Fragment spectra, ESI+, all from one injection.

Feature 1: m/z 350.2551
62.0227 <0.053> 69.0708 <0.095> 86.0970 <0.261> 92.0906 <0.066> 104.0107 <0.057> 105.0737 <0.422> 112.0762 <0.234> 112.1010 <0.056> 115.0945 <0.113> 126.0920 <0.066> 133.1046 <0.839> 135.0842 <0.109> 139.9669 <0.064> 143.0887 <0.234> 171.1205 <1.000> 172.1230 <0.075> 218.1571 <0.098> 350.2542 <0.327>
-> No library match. No confident formula. By mass alone: 126.0920 C7H12NO+, 112.0762 C6H10NO+, 86.0970 C5H12N+, 69.0708 C5H9+. Often a marker: 86.0970 (leucine or isoleucine immonium); isomers are possible. Eluted at 2.9 min.

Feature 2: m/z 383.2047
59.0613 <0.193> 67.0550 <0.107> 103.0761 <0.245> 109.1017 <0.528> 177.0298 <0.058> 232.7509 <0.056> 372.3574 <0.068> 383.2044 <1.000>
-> Tentatively Tributyl citrate, CCCCOC(=O)CC(O)(CC(=O)OCCCC)C(=O)OCCCC (C18H32O7, [M+Na]+). A better scan would help confirm this. Estimated probability 0.66. Eluted at 3.5 min.
Ranked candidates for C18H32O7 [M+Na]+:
- Tributyl citrate, CCCCOC(=O)CC(O)(CC(=O)OCCCC)C(=O)OCCCC 0.66
- not listed 0.34
Annotated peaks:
- m/z 67.0550 C5H7+
- m/z 103.0761 C5H11O2+
- m/z 109.1017 C8H13+
- m/z 383.2044 C18H32NaO7+ (precursor)

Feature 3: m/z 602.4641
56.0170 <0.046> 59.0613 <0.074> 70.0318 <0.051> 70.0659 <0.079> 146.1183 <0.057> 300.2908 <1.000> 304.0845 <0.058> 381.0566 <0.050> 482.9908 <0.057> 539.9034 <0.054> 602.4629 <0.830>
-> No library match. No confident formula. By mass alone: 146.1183 C7H16NO2+, 70.0659 C4H8N+, 59.0613 C2H7N2+. Eluted at 3.6 min.

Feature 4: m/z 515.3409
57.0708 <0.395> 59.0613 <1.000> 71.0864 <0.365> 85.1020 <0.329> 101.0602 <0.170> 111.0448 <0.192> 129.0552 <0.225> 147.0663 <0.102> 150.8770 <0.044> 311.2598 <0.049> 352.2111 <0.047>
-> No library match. No confident formula. By mass alone: 129.0552 C6H9O3+, 111.0448 C6H7O2+, 101.0602 C5H9O2+, 85.1020 C6H13+, 71.0864 C5H11+, 59.0613 C2H7N2+, 57.0708 C4H9+. Eluted at 3.2 min.

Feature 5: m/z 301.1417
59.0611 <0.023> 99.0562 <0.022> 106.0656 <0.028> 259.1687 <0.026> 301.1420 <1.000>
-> The ion is C16H22NaO4+. Possibly formed in the source. Eluted at 2.9 min.

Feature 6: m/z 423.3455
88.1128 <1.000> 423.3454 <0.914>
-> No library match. No confident formula. By mass alone: 88.1128 C5H14N+. Eluted at 3.6 min.

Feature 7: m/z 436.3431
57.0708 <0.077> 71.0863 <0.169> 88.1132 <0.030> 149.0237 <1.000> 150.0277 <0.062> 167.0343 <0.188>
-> C26H46NO4+; most likely C26H42O4 as [M+NH4]+. No structure assigned. Estimated probability 0.92. Eluted at 3.3 min.
Ranked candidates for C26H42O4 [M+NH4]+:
- Dinonyl phthalate, CCCCCCCCCOC(=O)c1ccccc1C(=O)OCCCCCCCCC 0.11
- Octyl decyl phthalate, CCCCCCCCCCOC(=O)c1ccccc1C(=O)OCCCCCCCC 0.05
- 1-O-heptyl 2-O-undecyl benzene-1,2-dicarboxylate, CCCCCCCCCCCOC(=O)c1ccccc1C(=O)OCCCCCCC 0.04
- bis(2-ethylheptyl) benzene-1,2-dicarboxylate, CCCCCC(CC)COC(=O)c1ccccc1C(=O)OCC(CC)CCCCC 0.03
- not listed 0.77
Annotated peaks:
- m/z 57.0708 C4H9+
- m/z 71.0863 C5H11+
- m/z 149.0237 C8H5O3+
- m/z 167.0343 C8H7O4+

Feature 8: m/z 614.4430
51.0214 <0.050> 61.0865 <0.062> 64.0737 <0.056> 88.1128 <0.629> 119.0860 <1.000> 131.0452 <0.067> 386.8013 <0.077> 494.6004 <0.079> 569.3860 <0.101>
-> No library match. Tentative formulas, best first: C37H60NO6+ (58% of fragment height). Assuming C37H60NO6+: fragment formulas: 569.3860 C35H53O6+, 119.0860 C9H11+, 88.1128 C5H14N+. Precursor loses C2H7N to 569.3860. Eluted at 2.9 min.

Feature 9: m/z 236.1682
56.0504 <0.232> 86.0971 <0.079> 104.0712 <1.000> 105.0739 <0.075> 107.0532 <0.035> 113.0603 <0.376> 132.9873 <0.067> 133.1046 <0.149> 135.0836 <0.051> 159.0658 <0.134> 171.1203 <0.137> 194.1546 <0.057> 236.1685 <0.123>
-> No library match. Tentative formulas, best first: C11H26NO2S+ (67% of fragment height). Top candidate: [M+H]+ of C11H25NO2S. Assuming C11H26NO2S+: fragment formulas: 171.1203 C10H19S+, 135.0836 C6H15OS+, 133.1046 C7H17S+, 113.0603 C6H9O2+, 104.0712 C4H10NO2+, 86.0971 C5H12N+, 56.0504 C3H6N+. Eluted at 2.9 min.

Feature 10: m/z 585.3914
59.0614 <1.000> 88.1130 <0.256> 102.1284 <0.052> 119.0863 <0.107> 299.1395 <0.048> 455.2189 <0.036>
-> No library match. Tentative formulas, best first: C34H53N2O6+ (86% of fragment height). Assuming C34H53N2O6+: main product ions: 299.1395 C17H19N2O3+, 119.0863 C9H11+, 102.1284 C6H16N+, 88.1130 C5H14N+, 59.0614 C2H7N2+. Eluted at 2.9 min.

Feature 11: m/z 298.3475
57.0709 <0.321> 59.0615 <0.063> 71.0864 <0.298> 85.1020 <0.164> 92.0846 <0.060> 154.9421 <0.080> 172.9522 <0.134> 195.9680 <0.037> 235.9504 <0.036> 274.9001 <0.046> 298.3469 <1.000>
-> The ion is C20H44N+. Class: Organonitrogen compounds. A better scan would help confirm this. Estimated probability 0.98. Eluted at 3.6 min.
Annotated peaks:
- m/z 57.0709 C4H9+
- m/z 71.0864 C5H11+
- m/z 85.1020 C6H13+
- m/z 298.3469 C20H44N+ (precursor)

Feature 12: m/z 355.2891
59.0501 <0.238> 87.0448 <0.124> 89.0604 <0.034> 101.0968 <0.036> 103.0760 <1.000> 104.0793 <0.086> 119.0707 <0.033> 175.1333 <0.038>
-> C17H40NO6+; most likely C17H36O6 as [M+NH4]+. No structure assigned. What was isolated is the M+1 isotope of that ion. Estimated probability 0.75. Eluted at 3.3 min.

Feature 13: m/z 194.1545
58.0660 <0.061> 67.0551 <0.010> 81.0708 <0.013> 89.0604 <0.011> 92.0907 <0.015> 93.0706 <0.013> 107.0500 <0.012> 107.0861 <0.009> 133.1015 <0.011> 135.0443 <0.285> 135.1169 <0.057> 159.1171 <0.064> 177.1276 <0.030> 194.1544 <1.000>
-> C12H20NO+; most likely C12H19NO as [M+H]+. No structure assigned. Eluted at 3.2 min.

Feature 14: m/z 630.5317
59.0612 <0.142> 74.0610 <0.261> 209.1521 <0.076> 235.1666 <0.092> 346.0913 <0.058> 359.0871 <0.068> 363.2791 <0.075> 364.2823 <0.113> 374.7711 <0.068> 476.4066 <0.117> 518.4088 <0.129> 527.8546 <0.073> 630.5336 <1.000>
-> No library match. No confident formula. By mass alone: 74.0610 C3H8NO+, 59.0612 C2H7N2+. Eluted at 3.0 min.

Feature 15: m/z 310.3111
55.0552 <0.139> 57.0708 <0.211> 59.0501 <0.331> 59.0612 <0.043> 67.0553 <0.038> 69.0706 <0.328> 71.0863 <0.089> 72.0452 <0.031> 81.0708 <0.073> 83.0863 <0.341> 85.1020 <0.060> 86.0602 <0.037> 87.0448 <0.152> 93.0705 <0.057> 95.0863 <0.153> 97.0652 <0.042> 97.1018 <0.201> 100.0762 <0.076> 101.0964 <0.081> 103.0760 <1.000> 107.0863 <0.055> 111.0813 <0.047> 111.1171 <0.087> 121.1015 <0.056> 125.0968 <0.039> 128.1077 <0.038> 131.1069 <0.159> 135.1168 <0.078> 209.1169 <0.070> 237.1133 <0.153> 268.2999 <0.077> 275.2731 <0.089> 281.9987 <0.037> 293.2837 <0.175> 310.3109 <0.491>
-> The ion is C20H40NO+. Class: Fatty Acyls. Estimated probability 0.96. Eluted at 3.6 min.
Annotated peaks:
- m/z 55.0552 C4H7+
- m/z 57.0708 C4H9+
- m/z 59.0501 C3H7O+
- m/z 69.0706 C5H9+
- m/z 71.0863 C5H11+
- m/z 81.0708 C6H9+
- m/z 83.0863 C6H11+
- m/z 85.1020 C6H13+
- m/z 93.0705 C7H9+
- m/z 95.0863 C7H11+
- m/z 97.0652 C6H9O+
- m/z 97.1018 C7H13+
- m/z 100.0762 C5H10NO+
- m/z 101.0964 C6H13O+
- m/z 107.0863 C8H11+
- m/z 111.0813 C7H11O+
- m/z 111.1171 C8H15+
- m/z 121.1015 C9H13+
- m/z 135.1168 C10H15+
- m/z 310.3109 C20H40NO+ (precursor)

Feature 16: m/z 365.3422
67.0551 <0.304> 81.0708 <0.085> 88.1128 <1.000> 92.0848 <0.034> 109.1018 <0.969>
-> Best ion formula, uncertain: C24H45O2+. Another ion of the same compound would help confirm this. Estimated probability 0.75. Eluted at 3.6 min.
Annotated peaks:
- m/z 67.0551 C5H7+
- m/z 81.0708 C6H9+
- m/z 109.1018 C8H13+

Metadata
Organism or sample type: Homo sapiens
Method: positive mode (ESI+)
Extract: chloroform/methanol (2:1)
Material: plasma
Dataset: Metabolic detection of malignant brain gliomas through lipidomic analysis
